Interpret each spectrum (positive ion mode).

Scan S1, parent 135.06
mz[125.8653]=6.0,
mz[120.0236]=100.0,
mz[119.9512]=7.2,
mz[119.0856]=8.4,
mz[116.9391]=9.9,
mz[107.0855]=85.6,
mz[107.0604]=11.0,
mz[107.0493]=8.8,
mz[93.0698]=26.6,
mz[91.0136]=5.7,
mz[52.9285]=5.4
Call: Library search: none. No confident formula. Eluted at 13.4 min.

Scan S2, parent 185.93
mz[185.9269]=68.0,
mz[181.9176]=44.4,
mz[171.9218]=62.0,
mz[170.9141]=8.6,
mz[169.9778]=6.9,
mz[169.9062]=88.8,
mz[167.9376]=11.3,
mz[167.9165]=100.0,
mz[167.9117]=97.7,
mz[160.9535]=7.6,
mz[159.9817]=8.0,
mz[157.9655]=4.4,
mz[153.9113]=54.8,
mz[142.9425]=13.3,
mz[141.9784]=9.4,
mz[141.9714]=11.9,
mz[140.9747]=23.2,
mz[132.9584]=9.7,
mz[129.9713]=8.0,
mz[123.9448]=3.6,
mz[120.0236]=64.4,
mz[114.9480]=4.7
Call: Likely inorganic or metal-containing ion. Confidence 0.80. Eluted at 13.6 min.

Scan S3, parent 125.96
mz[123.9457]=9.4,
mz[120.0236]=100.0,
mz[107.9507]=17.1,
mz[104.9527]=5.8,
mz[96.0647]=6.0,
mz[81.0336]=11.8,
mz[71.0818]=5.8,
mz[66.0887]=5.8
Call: Likely inorganic or metal-containing ion. Confidence 0.80. Eluted at 13.8 min.

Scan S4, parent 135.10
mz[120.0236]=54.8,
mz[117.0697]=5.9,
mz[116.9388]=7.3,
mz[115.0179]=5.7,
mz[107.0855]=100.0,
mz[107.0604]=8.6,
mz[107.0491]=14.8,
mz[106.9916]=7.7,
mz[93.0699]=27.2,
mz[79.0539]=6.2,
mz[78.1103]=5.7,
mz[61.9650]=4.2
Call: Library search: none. No confident formula. Eluted at 14.0 min.

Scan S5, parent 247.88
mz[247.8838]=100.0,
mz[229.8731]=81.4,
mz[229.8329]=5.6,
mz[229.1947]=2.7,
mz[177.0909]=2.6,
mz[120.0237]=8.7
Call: Likely inorganic or metal-containing ion. Confidence 0.80. Eluted at 14.0 min.

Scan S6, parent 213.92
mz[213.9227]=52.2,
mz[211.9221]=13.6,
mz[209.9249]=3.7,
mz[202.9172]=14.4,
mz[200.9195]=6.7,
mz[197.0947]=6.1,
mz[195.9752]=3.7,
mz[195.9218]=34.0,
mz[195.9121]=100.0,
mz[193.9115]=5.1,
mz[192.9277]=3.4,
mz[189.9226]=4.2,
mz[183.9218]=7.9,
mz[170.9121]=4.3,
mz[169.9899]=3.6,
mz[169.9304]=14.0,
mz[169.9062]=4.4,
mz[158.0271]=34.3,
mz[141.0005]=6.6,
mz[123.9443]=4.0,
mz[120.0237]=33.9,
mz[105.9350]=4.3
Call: Likely metal adduct ion. Confidence 0.71. Eluted at 14.2 min.

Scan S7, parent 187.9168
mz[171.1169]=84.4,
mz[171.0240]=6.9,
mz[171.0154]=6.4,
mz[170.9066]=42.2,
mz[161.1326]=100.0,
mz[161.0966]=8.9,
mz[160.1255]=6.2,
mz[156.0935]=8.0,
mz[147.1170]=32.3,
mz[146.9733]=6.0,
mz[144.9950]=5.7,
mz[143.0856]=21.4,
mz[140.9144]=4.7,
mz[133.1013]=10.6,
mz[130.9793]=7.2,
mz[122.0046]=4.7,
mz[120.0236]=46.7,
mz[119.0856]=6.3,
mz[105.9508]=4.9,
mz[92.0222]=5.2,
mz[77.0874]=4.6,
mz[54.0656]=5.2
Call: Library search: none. No confident formula. Eluted at 14.4 min.

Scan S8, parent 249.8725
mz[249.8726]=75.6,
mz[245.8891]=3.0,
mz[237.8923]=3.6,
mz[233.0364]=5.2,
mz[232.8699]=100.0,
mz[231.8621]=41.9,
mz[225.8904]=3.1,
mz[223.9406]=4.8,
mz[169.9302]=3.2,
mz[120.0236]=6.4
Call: Likely inorganic or metal-containing ion. Confidence 0.80. Eluted at 14.4 min.

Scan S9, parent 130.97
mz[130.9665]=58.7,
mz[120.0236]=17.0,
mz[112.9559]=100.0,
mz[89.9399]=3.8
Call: Likely inorganic or metal-containing ion. Confidence 0.80. Eluted at 14.6 min.

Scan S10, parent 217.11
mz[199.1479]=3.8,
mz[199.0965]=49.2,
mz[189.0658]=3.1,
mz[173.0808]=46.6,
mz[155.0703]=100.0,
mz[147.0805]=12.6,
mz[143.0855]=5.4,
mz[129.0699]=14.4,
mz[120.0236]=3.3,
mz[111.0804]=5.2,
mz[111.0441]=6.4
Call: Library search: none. No confident formula. Eluted at 15.2 min.

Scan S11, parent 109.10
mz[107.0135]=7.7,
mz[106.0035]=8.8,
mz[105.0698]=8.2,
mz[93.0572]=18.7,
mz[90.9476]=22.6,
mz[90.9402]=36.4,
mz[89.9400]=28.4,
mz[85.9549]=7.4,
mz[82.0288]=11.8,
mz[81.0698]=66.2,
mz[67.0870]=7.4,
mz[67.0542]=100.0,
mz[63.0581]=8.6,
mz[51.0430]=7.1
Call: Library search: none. No confident formula. Eluted at 15.2 min.

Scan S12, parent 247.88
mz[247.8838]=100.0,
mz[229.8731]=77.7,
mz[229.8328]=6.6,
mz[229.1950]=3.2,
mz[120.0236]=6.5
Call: Likely inorganic or metal-containing ion. Confidence 0.80. Eluted at 15.3 min.

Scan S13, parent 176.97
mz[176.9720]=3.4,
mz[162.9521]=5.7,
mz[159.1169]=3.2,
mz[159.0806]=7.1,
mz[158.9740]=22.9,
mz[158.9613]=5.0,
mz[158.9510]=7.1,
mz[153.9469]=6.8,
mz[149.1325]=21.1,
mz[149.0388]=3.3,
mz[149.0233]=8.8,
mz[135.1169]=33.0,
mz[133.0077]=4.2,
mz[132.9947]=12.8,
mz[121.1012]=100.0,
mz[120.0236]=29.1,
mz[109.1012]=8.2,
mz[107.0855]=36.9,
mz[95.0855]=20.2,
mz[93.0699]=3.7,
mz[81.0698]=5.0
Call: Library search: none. No confident formula. Eluted at 15.5 min.

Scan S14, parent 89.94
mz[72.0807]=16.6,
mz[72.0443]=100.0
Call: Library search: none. No confident formula. Eluted at 15.8 min.

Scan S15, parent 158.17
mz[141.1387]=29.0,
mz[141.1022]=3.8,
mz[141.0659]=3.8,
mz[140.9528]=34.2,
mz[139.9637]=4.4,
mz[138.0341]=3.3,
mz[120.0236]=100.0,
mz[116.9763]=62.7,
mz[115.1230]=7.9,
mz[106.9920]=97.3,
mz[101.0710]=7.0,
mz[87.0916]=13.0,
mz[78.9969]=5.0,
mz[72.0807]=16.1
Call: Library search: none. No confident formula. Eluted at 15.9 min.

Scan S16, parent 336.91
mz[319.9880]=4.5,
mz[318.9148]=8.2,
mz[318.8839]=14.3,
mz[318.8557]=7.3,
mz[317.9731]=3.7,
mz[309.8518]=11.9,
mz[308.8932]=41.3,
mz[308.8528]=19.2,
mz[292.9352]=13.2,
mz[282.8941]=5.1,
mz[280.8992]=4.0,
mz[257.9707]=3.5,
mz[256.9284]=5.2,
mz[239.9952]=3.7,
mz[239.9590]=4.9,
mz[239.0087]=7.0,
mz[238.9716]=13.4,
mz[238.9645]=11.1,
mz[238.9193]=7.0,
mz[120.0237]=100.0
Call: Likely inorganic or metal-containing ion. Confidence 0.80. Eluted at 16.3 min.

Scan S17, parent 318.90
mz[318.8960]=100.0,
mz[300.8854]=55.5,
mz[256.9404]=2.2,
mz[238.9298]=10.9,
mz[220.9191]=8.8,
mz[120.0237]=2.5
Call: Likely inorganic or metal-containing ion. Confidence 0.80. Eluted at 16.3 min.

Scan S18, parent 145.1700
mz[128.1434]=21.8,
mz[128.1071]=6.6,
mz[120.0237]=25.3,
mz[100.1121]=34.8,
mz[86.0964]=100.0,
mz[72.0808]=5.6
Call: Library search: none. No confident formula. Eluted at 16.4 min.

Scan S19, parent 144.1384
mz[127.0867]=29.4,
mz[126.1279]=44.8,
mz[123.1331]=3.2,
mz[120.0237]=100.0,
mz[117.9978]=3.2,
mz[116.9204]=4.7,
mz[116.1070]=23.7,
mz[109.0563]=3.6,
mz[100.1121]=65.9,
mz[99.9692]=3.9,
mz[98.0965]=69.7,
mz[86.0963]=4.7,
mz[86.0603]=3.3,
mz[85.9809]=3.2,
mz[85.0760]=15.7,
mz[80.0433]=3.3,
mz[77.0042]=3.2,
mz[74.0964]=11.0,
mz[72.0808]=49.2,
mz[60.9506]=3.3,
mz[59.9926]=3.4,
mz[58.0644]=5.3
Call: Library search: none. No confident formula. Eluted at 16.4 min.

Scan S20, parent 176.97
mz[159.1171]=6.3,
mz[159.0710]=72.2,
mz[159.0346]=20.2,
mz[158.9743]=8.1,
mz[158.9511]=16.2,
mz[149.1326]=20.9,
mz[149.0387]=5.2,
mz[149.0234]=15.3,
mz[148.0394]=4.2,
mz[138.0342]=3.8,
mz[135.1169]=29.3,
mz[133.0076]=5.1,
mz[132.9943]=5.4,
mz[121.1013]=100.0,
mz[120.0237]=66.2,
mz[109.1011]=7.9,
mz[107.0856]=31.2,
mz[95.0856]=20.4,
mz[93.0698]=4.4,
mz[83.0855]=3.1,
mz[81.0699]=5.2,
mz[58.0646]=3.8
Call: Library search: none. No confident formula. Eluted at 16.6 min.

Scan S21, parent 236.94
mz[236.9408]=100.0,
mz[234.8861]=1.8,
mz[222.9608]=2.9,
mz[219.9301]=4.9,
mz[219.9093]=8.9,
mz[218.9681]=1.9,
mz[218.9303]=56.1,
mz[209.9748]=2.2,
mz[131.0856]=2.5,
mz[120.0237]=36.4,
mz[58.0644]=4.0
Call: Likely inorganic or metal-containing ion. Confidence 0.80. Eluted at 16.6 min.

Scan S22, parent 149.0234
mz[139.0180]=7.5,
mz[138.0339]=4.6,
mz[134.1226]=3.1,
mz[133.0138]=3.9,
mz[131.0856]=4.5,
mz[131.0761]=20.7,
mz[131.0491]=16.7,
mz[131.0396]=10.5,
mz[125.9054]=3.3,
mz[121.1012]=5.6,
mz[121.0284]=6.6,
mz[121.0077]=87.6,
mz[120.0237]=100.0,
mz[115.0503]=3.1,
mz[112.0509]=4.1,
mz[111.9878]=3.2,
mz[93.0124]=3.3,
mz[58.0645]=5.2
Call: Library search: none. No confident formula. Eluted at 16.6 min.

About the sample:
Source given for the study: environmental samples
Instrument: LTQ Orbitrap Velos Pro
Study design: Stream water from hydraulic-fracturing-impacted and unimpacted streams was amended with the biocide DBNPA and incubated in microcosms. The study looks for DBNPA degradation products and brominated by-products over time in biotic and abiotic microcosms.
Run details: material: stream water; treatment: DBNPA biocide; health: hydraulic fracturing impacted; setting: Laurel stream; microcosm type: biotic; time: day 28
Data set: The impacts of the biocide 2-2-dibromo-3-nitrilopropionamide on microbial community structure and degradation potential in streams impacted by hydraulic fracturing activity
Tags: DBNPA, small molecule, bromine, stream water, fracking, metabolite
